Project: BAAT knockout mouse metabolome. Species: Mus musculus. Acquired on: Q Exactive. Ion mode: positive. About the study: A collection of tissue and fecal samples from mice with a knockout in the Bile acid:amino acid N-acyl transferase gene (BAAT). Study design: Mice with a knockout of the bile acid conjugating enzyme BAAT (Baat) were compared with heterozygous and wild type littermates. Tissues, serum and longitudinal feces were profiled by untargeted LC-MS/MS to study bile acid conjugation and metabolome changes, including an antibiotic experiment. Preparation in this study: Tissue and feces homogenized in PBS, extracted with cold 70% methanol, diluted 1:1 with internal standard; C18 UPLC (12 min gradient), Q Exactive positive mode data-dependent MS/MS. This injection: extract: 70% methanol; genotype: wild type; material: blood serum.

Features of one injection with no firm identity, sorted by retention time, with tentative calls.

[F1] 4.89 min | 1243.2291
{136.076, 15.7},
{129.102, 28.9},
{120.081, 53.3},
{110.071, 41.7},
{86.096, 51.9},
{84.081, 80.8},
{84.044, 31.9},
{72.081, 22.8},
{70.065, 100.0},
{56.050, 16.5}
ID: Small ions: 136.076 C8H10NO+, 129.102 C6H13N2O+, 110.071 C5H8N3+, 86.096 C5H12N+, 84.081 C5H10N+, 84.044 C4H6NO+, 72.081 C4H10N+, 70.065 C4H8N+, 56.050 C3H6N+. Commonly read as 136.076 (tyrosine immonium), 110.071 (histidine immonium), 86.096 (leucine or isoleucine immonium), though other structures fit.

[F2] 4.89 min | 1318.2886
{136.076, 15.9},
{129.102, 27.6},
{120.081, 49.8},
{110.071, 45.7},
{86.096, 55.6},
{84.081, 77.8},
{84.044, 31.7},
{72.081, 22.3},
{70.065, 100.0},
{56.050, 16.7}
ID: Small ions: 136.076 C8H10NO+, 129.102 C6H13N2O+, 110.071 C5H8N3+, 86.096 C5H12N+, 84.081 C5H10N+, 84.044 C4H6NO+, 72.081 C4H10N+, 70.065 C4H8N+, 56.050 C3H6N+. Commonly read as 136.076 (tyrosine immonium), 110.071 (histidine immonium), 86.096 (leucine or isoleucine immonium), though other structures fit.

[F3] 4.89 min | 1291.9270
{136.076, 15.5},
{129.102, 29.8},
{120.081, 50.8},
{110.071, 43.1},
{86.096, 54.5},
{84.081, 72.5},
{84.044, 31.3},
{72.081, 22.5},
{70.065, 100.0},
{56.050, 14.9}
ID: Small ions: 136.076 C8H10NO+, 129.102 C6H13N2O+, 110.071 C5H8N3+, 86.096 C5H12N+, 84.081 C5H10N+, 84.044 C4H6NO+, 72.081 C4H10N+, 70.065 C4H8N+, 56.050 C3H6N+. Commonly read as 136.076 (tyrosine immonium), 110.071 (histidine immonium), 86.096 (leucine or isoleucine immonium), though other structures fit.

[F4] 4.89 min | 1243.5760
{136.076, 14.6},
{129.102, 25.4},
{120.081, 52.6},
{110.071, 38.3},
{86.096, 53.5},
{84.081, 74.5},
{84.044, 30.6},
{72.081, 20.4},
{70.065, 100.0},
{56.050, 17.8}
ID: Small ions: 136.076 C8H10NO+, 129.102 C6H13N2O+, 110.071 C5H8N3+, 86.096 C5H12N+, 84.081 C5H10N+, 84.044 C4H6NO+, 72.081 C4H10N+, 70.065 C4H8N+, 56.050 C3H6N+. Commonly read as 110.071 (histidine immonium), 86.096 (leucine or isoleucine immonium), 84.081 (lysine or pipecolate immonium), though other structures fit.

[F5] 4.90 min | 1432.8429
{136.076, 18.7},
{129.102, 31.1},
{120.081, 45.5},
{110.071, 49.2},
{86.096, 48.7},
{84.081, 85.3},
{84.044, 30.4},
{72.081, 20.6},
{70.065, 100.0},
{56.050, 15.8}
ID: Small ions: 136.076 C8H10NO+, 129.102 C6H13N2O+, 110.071 C5H8N3+, 86.096 C5H12N+, 84.081 C5H10N+, 84.044 C4H6NO+, 72.081 C4H10N+, 70.065 C4H8N+, 56.050 C3H6N+. Commonly read as 136.076 (tyrosine immonium), 110.071 (histidine immonium), 86.096 (leucine or isoleucine immonium), though other structures fit.

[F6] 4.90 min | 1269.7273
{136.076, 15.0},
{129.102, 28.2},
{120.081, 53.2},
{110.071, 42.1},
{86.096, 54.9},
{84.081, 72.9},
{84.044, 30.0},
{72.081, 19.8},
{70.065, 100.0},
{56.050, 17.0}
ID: C68H98N10NaO12+; most likely C34H49N5O6 as [2M+Na]+. No structure assigned. This ion alone may not settle the call.
Peak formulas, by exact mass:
  m/z 136.076 C8H10NO+
  m/z 129.102 C6H13N2O+
  m/z 110.071 C5H8N3+
  m/z 86.096 C5H12N+
  m/z 84.081 C5H10N+
  m/z 84.044 C4H6NO+
  m/z 72.081 C4H10N+
  m/z 70.065 C4H8N+
  m/z 56.050 C3H6N+

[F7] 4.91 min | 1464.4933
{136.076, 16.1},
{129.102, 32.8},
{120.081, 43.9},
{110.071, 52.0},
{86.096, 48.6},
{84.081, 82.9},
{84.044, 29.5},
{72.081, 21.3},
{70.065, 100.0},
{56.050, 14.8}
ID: Small ions: 136.076 C8H10NO+, 129.102 C6H13N2O+, 110.071 C5H8N3+, 86.096 C5H12N+, 84.081 C5H10N+, 84.044 C4H6NO+, 72.081 C4H10N+, 70.065 C4H8N+, 56.050 C3H6N+. Commonly read as 136.076 (tyrosine immonium), 110.071 (histidine immonium), 86.096 (leucine or isoleucine immonium), though other structures fit.

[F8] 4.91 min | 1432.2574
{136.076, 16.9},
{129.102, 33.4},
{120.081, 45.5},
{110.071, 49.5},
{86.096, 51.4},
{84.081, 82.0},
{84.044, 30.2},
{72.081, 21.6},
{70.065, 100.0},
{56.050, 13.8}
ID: Small ions: 136.076 C8H10NO+, 129.102 C6H13N2O+, 110.071 C5H8N3+, 86.096 C5H12N+, 84.081 C5H10N+, 84.044 C4H6NO+, 72.081 C4H10N+, 70.065 C4H8N+, 56.050 C3H6N+. Commonly read as 136.076 (tyrosine immonium), 110.071 (histidine immonium), 86.096 (leucine or isoleucine immonium), though other structures fit.

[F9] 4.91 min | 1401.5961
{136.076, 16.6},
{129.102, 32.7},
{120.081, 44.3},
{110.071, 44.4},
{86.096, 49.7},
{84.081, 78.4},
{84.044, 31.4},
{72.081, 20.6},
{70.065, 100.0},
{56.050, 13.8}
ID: Small ions: 136.076 C8H10NO+, 129.102 C6H13N2O+, 110.071 C5H8N3+, 86.096 C5H12N+, 84.081 C5H10N+, 84.044 C4H6NO+, 72.081 C4H10N+, 70.065 C4H8N+, 56.050 C3H6N+. Commonly read as 136.076 (tyrosine immonium), 110.071 (histidine immonium), 86.096 (leucine or isoleucine immonium), though other structures fit.

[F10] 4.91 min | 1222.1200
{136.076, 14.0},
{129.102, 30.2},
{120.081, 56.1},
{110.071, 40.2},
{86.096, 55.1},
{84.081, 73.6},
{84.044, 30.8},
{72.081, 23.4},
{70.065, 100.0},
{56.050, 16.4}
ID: Small ions: 136.076 C8H10NO+, 129.102 C6H13N2O+, 110.071 C5H8N3+, 86.096 C5H12N+, 84.081 C5H10N+, 84.044 C4H6NO+, 72.081 C4H10N+, 70.065 C4H8N+, 56.050 C3H6N+. Commonly read as 110.071 (histidine immonium), 86.096 (leucine or isoleucine immonium), 84.081 (lysine or pipecolate immonium), though other structures fit.

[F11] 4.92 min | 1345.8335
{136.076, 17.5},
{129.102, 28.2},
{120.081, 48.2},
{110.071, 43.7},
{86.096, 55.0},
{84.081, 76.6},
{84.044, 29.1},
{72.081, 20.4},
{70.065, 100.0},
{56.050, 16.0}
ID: Small ions: 136.076 C8H10NO+, 129.102 C6H13N2O+, 110.071 C5H8N3+, 86.096 C5H12N+, 84.081 C5H10N+, 84.044 C4H6NO+, 72.081 C4H10N+, 70.065 C4H8N+, 56.050 C3H6N+. Commonly read as 136.076 (tyrosine immonium), 110.071 (histidine immonium), 86.096 (leucine or isoleucine immonium), though other structures fit.

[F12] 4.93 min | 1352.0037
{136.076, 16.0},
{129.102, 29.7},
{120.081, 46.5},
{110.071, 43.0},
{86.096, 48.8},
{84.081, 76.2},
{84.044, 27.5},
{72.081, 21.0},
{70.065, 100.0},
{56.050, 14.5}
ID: Small ions: 136.076 C8H10NO+, 129.102 C6H13N2O+, 110.071 C5H8N3+, 86.096 C5H12N+, 84.081 C5H10N+, 84.044 C4H6NO+, 72.081 C4H10N+, 70.065 C4H8N+, 56.050 C3H6N+. Commonly read as 136.076 (tyrosine immonium), 110.071 (histidine immonium), 86.096 (leucine or isoleucine immonium), though other structures fit.

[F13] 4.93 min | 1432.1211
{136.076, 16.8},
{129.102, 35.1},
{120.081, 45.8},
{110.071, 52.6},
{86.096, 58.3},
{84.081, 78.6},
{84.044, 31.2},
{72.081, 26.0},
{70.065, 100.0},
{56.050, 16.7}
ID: Small ions: 136.076 C8H10NO+, 129.102 C6H13N2O+, 110.071 C5H8N3+, 86.096 C5H12N+, 84.081 C5H10N+, 84.044 C4H6NO+, 72.081 C4H10N+, 70.065 C4H8N+, 56.050 C3H6N+. Commonly read as 136.076 (tyrosine immonium), 110.071 (histidine immonium), 86.096 (leucine or isoleucine immonium), though other structures fit.

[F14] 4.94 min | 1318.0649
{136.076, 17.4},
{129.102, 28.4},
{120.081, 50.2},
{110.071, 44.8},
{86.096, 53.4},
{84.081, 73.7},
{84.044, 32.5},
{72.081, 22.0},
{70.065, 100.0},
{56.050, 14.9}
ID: Small ions: 136.076 C8H10NO+, 129.102 C6H13N2O+, 110.071 C5H8N3+, 86.096 C5H12N+, 84.081 C5H10N+, 84.044 C4H6NO+, 72.081 C4H10N+, 70.065 C4H8N+, 56.050 C3H6N+. Commonly read as 136.076 (tyrosine immonium), 110.071 (histidine immonium), 86.096 (leucine or isoleucine immonium), though other structures fit.

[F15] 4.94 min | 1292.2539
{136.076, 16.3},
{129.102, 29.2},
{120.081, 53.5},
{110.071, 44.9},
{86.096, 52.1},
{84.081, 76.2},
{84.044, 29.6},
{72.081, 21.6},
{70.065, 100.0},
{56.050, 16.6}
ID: Small ions: 136.076 C8H10NO+, 129.102 C6H13N2O+, 110.071 C5H8N3+, 86.096 C5H12N+, 84.081 C5H10N+, 84.044 C4H6NO+, 72.081 C4H10N+, 70.065 C4H8N+, 56.050 C3H6N+. Commonly read as 136.076 (tyrosine immonium), 110.071 (histidine immonium), 86.096 (leucine or isoleucine immonium), though other structures fit.
